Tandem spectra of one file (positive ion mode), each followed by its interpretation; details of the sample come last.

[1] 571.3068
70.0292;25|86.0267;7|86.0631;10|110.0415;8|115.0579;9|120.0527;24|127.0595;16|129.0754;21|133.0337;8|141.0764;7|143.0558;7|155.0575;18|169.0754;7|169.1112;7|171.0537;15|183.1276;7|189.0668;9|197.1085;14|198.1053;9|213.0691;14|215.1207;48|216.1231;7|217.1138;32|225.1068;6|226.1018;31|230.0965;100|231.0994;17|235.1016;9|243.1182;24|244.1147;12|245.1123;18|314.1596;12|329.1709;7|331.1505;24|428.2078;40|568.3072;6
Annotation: Small ions: 70.0292 C3H4NO+. Eluted at 147 s.

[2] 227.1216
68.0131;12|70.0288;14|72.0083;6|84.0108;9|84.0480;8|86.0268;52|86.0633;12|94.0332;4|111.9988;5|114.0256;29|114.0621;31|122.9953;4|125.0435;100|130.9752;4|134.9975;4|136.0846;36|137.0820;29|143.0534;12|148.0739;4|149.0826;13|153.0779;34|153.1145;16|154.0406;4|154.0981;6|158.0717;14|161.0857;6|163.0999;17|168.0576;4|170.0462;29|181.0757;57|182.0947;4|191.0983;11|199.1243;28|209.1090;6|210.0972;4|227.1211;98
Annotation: Small ions: 70.0288 C3H4NO+, 68.0131 C3H2NO+. Eluted at 119 s.

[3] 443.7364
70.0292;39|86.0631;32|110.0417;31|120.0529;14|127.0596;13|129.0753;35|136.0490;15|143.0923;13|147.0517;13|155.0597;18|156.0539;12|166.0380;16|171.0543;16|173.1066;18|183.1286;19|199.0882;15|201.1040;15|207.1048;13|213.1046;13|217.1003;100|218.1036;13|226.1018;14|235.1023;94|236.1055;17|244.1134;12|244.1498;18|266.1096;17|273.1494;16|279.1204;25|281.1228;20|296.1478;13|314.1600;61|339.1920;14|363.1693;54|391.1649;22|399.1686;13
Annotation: Small ions: 143.0923 C5H11N4O+, 70.0292 C3H4NO+. Eluted at 147 s.

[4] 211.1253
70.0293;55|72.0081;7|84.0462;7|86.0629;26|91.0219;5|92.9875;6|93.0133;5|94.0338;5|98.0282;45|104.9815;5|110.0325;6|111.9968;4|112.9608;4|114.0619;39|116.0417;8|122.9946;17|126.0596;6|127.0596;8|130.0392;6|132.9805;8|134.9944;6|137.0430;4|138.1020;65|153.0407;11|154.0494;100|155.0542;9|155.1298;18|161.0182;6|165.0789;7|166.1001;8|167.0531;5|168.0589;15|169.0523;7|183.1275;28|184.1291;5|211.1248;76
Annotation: No confident match or formula. Eluted at 123 s.

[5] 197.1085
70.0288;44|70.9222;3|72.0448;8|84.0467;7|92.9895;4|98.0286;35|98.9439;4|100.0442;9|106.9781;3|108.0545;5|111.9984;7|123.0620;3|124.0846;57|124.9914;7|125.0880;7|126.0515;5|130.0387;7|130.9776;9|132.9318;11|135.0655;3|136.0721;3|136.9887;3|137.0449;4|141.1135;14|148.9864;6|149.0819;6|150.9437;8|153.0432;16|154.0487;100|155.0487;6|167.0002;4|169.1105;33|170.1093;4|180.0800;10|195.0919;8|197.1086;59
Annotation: Not annotated. Eluted at 126 s.

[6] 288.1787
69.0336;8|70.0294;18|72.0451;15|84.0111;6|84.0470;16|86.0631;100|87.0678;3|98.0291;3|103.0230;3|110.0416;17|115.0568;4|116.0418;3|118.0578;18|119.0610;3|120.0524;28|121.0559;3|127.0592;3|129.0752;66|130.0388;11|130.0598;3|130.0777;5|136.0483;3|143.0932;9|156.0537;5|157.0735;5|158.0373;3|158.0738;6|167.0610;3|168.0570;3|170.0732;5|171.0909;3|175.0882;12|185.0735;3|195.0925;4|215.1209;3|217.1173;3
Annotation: Likely magnesium adduct ion: MgC11H26N3O4+. (p = 0.55). Eluted at 142 s.

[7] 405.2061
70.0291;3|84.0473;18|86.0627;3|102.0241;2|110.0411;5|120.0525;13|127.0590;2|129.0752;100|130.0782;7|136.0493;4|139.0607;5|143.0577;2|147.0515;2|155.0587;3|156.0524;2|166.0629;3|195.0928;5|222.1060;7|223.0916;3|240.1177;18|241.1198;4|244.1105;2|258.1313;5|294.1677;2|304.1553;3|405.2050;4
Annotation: Likely magnesium adduct ion: MgC14H34N2O8Na+. (p = 0.58). Eluted at 133 s.

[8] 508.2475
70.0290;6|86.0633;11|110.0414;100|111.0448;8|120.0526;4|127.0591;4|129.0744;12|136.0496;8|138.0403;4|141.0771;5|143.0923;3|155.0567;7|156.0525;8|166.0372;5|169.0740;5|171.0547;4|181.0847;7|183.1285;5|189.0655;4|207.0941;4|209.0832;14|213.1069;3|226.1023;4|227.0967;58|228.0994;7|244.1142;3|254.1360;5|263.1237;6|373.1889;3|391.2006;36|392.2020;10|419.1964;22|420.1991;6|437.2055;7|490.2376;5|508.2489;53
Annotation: Small ions: 141.0771 C5H9N4O+, 70.0290 C3H4NO+. Eluted at 125 s.

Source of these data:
Source: Staphylococcus sp.
Mass spectrometer: impact HD
Medium: TSB
Extract: SPE HLB, 100% MeOH elution
Material: culture extract of skin isolate
Setting: human skin isolate
Dataset: Human Skin Microbiome Isolates
Tags: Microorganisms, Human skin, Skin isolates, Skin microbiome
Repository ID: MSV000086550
